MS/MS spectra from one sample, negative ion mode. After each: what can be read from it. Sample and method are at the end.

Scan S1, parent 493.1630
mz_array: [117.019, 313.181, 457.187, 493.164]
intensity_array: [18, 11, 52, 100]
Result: Precursor loses HCl to 457.187. Assigned ions: 457.187 C25H29O8-, 313.181 C20H25O3-, 117.019 C4H5O4-. Best ion formula, uncertain: C25H30ClO8-.
Chance of each structure for C25H30O8 [M+Cl]-: 15% CC12C=CC(=O)C=C1CCC1C2C(=O)CC2(C)C1CCC2(O)C(=O)COC(=O)CCC(=O)O; 85% none of these

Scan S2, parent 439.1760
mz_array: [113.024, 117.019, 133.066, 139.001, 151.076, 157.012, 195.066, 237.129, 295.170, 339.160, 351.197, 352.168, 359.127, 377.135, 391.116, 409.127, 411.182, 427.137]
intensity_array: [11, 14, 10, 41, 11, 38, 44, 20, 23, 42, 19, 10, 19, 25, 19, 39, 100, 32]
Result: Precursor loses CO to 411.182. Low-mass fragments fit 117.019 C4H5O4-, 113.024 C5H5O3-.

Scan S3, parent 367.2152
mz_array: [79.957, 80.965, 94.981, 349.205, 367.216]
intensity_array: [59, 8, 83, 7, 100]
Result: Best ion formula, uncertain: C17H35O6S-.
Chance of each structure for C17H36O6S [M-H]-: 18% 3-(2-dodecoxyethoxy)-2-hydroxypropane-1-sulfonic acid, CCCCCCCCCCCCOCCOCC(O)CS(=O)(=O)O; 4% CCCCCCCCCCCCC(O)COCC(O)CS(=O)(=O)O (in silico); 78% none of these

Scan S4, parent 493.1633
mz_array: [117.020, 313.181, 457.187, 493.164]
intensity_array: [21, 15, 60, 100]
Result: Precursor loses HCl to 457.187. Best ion formula, uncertain: C25H30ClO8-.
Chance of each structure for C25H30O8 [M+Cl]-: 15% CC12C=CC(=O)C=C1CCC1C2C(=O)CC2(C)C1CCC2(O)C(=O)COC(=O)CCC(=O)O; 85% none of these

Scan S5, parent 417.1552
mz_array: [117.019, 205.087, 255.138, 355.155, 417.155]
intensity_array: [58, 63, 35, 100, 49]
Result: Likely formula C22H26O8 ([M-H]-, ion C22H25O8-).

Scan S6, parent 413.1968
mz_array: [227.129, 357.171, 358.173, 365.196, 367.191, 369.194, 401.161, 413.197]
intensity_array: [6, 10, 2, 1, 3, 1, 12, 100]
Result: Precursor loses CH2O2 to 367.191. Fragment formulas: 357.171 C21H25O5-, 227.129 C12H19O4-. Best ion formula, uncertain: C24H29O6-.

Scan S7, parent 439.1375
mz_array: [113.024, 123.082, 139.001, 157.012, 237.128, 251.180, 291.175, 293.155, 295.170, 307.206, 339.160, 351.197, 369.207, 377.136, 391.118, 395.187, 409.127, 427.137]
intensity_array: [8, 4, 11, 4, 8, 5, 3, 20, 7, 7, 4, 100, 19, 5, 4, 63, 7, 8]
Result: The ion is C22H24NaO8-. This ion alone may not settle the call. Some main peaks are unassigned, so the spectrum may be mixed.

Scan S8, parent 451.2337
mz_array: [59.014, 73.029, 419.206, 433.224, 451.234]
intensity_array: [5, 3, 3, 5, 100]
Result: Precursor loses H2O to 433.224. Likely formula C24H36O8 ([M-H]-, ion C24H35O8-).
Chance of each structure for C24H36O8 [M-H]-: 13% C=C1C2CC3OC(C)(C)OC4CCC(C)(C)C5C(O)C6(O)OC(OC)C45C3C6(C1O)C2O; 4% CCC1C(O)C2OC34C(C)=CC(C)C(C(O)CO)OC(=O)C(COC)C3C=CC2C4C1O; 83% none of these

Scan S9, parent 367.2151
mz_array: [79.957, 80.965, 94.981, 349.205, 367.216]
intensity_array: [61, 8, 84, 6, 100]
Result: Best ion formula, uncertain: C17H35O6S-.
Chance of each structure for C17H36O6S [M-H]-: 18% 3-(2-dodecoxyethoxy)-2-hydroxypropane-1-sulfonic acid, CCCCCCCCCCCCOCCOCC(O)CS(=O)(=O)O; 4% CCCCCCCCCCCCC(O)COCC(O)CS(=O)(=O)O (in silico); 78% none of these

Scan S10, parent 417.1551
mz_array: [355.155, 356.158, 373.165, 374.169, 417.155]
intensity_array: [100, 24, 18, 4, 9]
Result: Precursor loses CO2 to 373.165. Likely formula C22H26O8 ([M-H]-, ion C22H25O8-).

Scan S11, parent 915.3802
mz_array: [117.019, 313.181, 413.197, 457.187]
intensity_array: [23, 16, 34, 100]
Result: Assigned ions: 457.187 C25H29O8-, 413.197 C24H29O6-, 313.181 C20H25O3-, 117.019 C4H5O4-. Best ion formula, uncertain: C50H59O16-.

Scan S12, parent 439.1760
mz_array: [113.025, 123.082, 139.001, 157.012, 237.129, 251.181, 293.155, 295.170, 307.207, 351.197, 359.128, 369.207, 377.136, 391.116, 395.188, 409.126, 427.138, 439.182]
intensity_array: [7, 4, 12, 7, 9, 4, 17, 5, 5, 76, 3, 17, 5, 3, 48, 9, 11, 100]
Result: Precursor loses CO2 to 395.188. Low-mass fragments fit 123.082 C8H11O-, 113.025 C5H5O3-. Ranked ion formulas (unconfirmed): C25H27O7- 0.88. Top candidate: [M-H]- of C25H28O7.

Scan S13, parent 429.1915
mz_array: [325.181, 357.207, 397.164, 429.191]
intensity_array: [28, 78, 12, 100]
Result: Likely formula C24H30O7 ([M-H]-, ion C24H29O7-).

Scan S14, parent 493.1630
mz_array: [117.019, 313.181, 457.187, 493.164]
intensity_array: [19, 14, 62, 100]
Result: Precursor loses HCl to 457.187. Fragments: 457.187 C25H29O8-, 313.181 C20H25O3-, 117.019 C4H5O4-. Best ion formula, uncertain: C25H30ClO8-.
Chance of each structure for C25H30O8 [M+Cl]-: 15% CC12C=CC(=O)C=C1CCC1C2C(=O)CC2(C)C1CCC2(O)C(=O)COC(=O)CCC(=O)O; 85% none of these

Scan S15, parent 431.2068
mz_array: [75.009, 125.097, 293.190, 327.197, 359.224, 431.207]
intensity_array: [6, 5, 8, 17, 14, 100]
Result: The ion is C24H31O7-. A better scan would help confirm this.

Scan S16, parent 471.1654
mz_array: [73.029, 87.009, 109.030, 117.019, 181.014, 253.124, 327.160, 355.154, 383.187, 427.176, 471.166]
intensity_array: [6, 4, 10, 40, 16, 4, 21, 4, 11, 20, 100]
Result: Precursor loses CO2 to 427.176. Main product ions: 427.176 C24H27O7-, 327.160 C20H23O4-, 181.014 C8H5O5-, 117.019 C4H5O4-. Best ion formula, uncertain: C25H27O9-.

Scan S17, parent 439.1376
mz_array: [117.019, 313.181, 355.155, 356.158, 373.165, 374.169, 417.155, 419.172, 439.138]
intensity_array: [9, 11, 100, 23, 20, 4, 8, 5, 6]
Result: Likely formula C22H26O8 ([M+Na-2H]-, ion C22H24NaO8-). This ion alone may not settle the call.

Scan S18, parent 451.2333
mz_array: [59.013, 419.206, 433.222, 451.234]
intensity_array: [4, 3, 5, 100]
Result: Precursor loses H2O to 433.222. Likely formula C24H36O8 ([M-H]-, ion C24H35O8-).
Chance of each structure for C24H36O8 [M-H]-: 13% C=C1C2CC3OC(C)(C)OC4CCC(C)(C)C5C(O)C6(O)OC(OC)C45C3C6(C1O)C2O; 4% CCC1C(O)C2OC34C(C)=CC(C)C(C(O)CO)OC(=O)C(COC)C3C=CC2C4C1O; 83% none of these

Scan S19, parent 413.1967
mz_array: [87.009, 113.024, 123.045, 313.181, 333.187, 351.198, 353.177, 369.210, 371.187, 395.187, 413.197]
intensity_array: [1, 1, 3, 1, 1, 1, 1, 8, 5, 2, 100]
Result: Precursor loses H2O to 395.187, C2H2O to 371.187, C2H4O2 to 353.177. The ion is C24H29O6-.

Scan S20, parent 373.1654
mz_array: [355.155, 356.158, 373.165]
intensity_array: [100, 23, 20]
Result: Precursor loses H2O to 355.155. Likely formula C21H26O6 ([M-H]-, ion C21H25O6-).

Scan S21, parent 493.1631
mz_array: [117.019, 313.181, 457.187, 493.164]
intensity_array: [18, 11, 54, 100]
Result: Precursor loses HCl to 457.187. Best ion formula, uncertain: C25H30ClO8-.
Chance of each structure for C25H30O8 [M+Cl]-: 15% CC12C=CC(=O)C=C1CCC1C2C(=O)CC2(C)C1CCC2(O)C(=O)COC(=O)CCC(=O)O; 85% none of these

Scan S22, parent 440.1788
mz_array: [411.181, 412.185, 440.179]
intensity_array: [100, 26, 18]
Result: Likely formula C25H28O7 ([M-H]-, ion C25H27O7-). The selected precursor is its M+1 isotope peak.

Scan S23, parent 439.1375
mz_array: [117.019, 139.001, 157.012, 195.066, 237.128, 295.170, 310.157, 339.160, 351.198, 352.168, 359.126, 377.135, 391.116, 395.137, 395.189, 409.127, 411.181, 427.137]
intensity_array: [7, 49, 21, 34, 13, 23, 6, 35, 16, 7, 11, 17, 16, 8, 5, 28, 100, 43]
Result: Precursor loses CH2O to 409.127. Likely formula C22H26O8 ([M+Na-2H]-, ion C22H24NaO8-). This ion alone may not settle the call.

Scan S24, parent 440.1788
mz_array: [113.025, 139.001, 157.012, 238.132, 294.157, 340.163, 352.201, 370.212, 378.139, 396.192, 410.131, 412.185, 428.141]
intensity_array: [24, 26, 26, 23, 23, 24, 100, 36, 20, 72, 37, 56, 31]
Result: Precursor loses CO to 412.185. Best ion formula, uncertain: C25H27O7-. The selected precursor is its M+1 isotope peak.

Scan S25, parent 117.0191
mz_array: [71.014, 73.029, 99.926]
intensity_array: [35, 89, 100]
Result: Precursor loses CO2 to 73.029, CH2O2 to 71.014. The ion is C4H5O4-.
